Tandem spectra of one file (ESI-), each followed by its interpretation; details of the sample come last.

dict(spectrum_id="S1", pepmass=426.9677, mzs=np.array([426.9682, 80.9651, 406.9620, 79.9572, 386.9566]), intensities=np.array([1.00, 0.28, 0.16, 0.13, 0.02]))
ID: Reads as inorganic or metal-containing ion. Estimated probability 0.80.

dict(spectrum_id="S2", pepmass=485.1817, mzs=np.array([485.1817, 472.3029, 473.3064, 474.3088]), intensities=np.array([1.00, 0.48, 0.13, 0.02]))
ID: The ion is C26H29O9-. A better scan would help confirm this.

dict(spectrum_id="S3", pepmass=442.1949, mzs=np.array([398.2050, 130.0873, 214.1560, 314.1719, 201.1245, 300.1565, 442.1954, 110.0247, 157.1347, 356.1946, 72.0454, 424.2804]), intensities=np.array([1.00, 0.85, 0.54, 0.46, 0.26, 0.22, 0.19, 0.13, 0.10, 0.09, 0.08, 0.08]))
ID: The ion is C25H29O7-. The selected precursor is its M+1 isotope peak.

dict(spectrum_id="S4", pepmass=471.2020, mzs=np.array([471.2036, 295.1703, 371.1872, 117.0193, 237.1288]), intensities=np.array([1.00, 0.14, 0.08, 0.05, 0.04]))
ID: Best ion formula, uncertain: C26H31O8-. A better scan would help confirm this. Estimated probability 0.79.

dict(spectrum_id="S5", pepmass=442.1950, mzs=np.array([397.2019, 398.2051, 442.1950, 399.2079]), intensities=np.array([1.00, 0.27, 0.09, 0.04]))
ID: The ion is C25H29O7-. The selected precursor is its M+1 isotope peak. Estimated probability 0.98.

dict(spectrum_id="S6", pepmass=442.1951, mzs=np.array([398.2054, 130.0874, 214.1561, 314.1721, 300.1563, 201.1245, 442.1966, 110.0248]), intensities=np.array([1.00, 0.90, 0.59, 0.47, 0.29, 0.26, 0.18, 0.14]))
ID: The ion is C25H29O7-. The selected precursor is its M+1 isotope peak.

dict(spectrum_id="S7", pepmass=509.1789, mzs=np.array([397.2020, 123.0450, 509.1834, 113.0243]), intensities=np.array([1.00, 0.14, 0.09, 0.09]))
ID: Likely formula C25H30O7 ([M-H+HCOONa]-, ion C26H30NaO9-). This ion alone may not settle the call. Estimated probability 0.87.

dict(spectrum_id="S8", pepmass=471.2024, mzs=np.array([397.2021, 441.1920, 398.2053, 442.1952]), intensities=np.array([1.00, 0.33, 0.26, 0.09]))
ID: Best ion formula, uncertain: C26H31O8-. Estimated probability 0.81.

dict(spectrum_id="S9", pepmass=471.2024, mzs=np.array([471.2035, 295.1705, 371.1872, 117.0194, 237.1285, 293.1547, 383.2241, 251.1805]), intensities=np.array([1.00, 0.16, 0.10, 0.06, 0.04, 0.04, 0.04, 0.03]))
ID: Best ion formula, uncertain: C26H31O8-. A better scan would help confirm this. Estimated probability 0.79.

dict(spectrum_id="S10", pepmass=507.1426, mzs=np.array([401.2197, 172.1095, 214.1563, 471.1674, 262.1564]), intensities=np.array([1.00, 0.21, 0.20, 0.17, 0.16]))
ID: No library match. No formula scored well. Precursor loses HCl to 471.1674. By mass alone: 172.1095 C7H14N3O2-.

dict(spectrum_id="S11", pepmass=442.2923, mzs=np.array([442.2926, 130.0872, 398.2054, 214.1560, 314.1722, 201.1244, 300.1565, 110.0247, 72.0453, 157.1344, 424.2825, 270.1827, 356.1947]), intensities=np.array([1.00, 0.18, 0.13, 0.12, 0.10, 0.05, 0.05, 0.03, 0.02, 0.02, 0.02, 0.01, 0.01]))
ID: Likely formula C22H41N3O6 ([M-H]-, ion C22H40N3O6-). Estimated probability 0.77.

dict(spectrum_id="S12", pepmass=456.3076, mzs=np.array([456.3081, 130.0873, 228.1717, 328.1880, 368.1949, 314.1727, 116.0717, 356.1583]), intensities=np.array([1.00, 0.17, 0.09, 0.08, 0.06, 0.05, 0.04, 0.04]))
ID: Likely formula C23H43N3O6 ([M-H]-, ion C23H42N3O6-). Estimated probability 0.85.

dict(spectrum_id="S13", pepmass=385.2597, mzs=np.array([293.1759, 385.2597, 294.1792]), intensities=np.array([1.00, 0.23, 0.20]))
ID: The ion is C21H37O6-. A better scan would help confirm this. Some main peaks are unassigned, so the spectrum may be mixed.

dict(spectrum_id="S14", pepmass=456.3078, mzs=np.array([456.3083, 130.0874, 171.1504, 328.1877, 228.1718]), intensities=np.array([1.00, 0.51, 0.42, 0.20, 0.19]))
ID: Likely formula C23H43N3O6 ([M-H]-, ion C23H42N3O6-). A better scan would help confirm this. Estimated probability 0.92.

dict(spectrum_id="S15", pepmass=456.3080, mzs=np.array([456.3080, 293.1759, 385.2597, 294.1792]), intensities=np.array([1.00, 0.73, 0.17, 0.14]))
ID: Likely formula C23H43N3O6 ([M-H]-, ion C23H42N3O6-). A better scan would help confirm this. Estimated probability 0.92.

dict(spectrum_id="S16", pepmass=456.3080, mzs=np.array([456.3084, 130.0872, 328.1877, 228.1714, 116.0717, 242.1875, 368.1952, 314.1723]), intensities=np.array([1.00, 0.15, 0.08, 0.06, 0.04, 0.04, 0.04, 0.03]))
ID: Likely formula C23H43N3O6 ([M-H]-, ion C23H42N3O6-). Estimated probability 0.86.

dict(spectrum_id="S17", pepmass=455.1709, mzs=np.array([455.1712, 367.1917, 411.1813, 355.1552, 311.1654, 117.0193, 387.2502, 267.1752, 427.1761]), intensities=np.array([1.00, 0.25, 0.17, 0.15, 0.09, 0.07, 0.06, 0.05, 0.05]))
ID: Fragments: 411.1813 C24H27O6-, 367.1917 C23H27O4-, 355.1552 C21H23O5-, 311.1654 C20H23O3-, 267.1752 C19H23O-, 117.0193 C4H5O4-. Tentatively Dehydroaustinol, C=C1C2(C=CC(=O)OC2(C)C)CCC2(C)C13OC14C(=O)OC(C)(C(=C)C12C(=O)OC4C)C3O (C25H28O8, [M-H]-). Likely class: Furopyrans. Estimated probability 0.57.
Candidates for C25H28O8 [M-H]-, with the chance of each: 57% Dehydroaustinol, C=C1C2(C=CC(=O)OC2(C)C)CCC2(C)C13OC14C(=O)OC(C)(C(=C)C12C(=O)OC4C)C3O; 10% Brasilianoid I, C=C1C2(C)OC(=O)C3(O)C(C)OC(=O)C13C1(C)CCC3(C=CC(=O)OC3(C)C)C(C)=C1C2=O; 33% not listed

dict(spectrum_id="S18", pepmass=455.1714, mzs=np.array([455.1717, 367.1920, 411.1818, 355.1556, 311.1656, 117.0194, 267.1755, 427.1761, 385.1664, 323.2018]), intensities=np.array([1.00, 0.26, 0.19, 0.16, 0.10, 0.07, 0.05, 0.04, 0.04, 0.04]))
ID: Tentatively Dehydroaustinol, C=C1C2(C=CC(=O)OC2(C)C)CCC2(C)C13OC14C(=O)OC(C)(C(=C)C12C(=O)OC4C)C3O (C25H28O8, [M-H]-). Likely class: Furopyrans. Estimated probability 0.57.
Candidates for C25H28O8 [M-H]-, with the chance of each: 57% Dehydroaustinol, C=C1C2(C=CC(=O)OC2(C)C)CCC2(C)C13OC14C(=O)OC(C)(C(=C)C12C(=O)OC4C)C3O; 10% Brasilianoid I, C=C1C2(C)OC(=O)C3(O)C(C)OC(=O)C13C1(C)CCC3(C=CC(=O)OC3(C)C)C(C)=C1C2=O; 33% not listed

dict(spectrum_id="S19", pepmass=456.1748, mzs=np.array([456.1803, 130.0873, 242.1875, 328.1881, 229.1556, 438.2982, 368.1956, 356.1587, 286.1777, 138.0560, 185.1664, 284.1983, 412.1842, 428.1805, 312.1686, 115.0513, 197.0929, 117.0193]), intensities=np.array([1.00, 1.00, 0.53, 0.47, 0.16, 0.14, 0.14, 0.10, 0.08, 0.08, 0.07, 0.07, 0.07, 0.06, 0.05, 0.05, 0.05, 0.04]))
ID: The ion is C25H27O8-. The selected precursor is its M+1 isotope peak.

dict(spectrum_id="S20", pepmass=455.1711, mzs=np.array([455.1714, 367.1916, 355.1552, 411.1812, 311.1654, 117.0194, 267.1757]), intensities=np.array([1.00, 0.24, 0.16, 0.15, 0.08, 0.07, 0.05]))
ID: Tentatively Dehydroaustinol, C=C1C2(C=CC(=O)OC2(C)C)CCC2(C)C13OC14C(=O)OC(C)(C(=C)C12C(=O)OC4C)C3O (C25H28O8, [M-H]-). Likely class: Furopyrans. Estimated probability 0.57.
Candidates for C25H28O8 [M-H]-, with the chance of each: 57% Dehydroaustinol, C=C1C2(C=CC(=O)OC2(C)C)CCC2(C)C13OC14C(=O)OC(C)(C(=C)C12C(=O)OC4C)C3O; 10% Brasilianoid I, C=C1C2(C)OC(=O)C3(O)C(C)OC(=O)C13C1(C)CCC3(C=CC(=O)OC3(C)C)C(C)=C1C2=O; 33% not listed

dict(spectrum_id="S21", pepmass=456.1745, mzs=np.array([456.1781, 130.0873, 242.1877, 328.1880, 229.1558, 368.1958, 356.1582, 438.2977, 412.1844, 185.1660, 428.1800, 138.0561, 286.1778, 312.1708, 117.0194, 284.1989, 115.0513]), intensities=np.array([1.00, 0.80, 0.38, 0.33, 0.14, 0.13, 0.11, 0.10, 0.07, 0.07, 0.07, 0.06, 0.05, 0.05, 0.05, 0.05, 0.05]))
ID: The ion is C25H27O8-. The selected precursor is its M+1 isotope peak.

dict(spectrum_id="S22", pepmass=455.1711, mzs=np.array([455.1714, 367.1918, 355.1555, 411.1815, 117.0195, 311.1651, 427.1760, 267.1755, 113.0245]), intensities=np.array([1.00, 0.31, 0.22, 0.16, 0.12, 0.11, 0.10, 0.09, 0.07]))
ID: Tentatively Dehydroaustinol, C=C1C2(C=CC(=O)OC2(C)C)CCC2(C)C13OC14C(=O)OC(C)(C(=C)C12C(=O)OC4C)C3O (C25H28O8, [M-H]-). Likely class: Furopyrans. Estimated probability 0.56.
Candidates for C25H28O8 [M-H]-, with the chance of each: 56% Dehydroaustinol, C=C1C2(C=CC(=O)OC2(C)C)CCC2(C)C13OC14C(=O)OC(C)(C(=C)C12C(=O)OC4C)C3O; 10% Brasilianoid I, C=C1C2(C)OC(=O)C3(O)C(C)OC(=O)C13C1(C)CCC3(C=CC(=O)OC3(C)C)C(C)=C1C2=O; 34% not listed
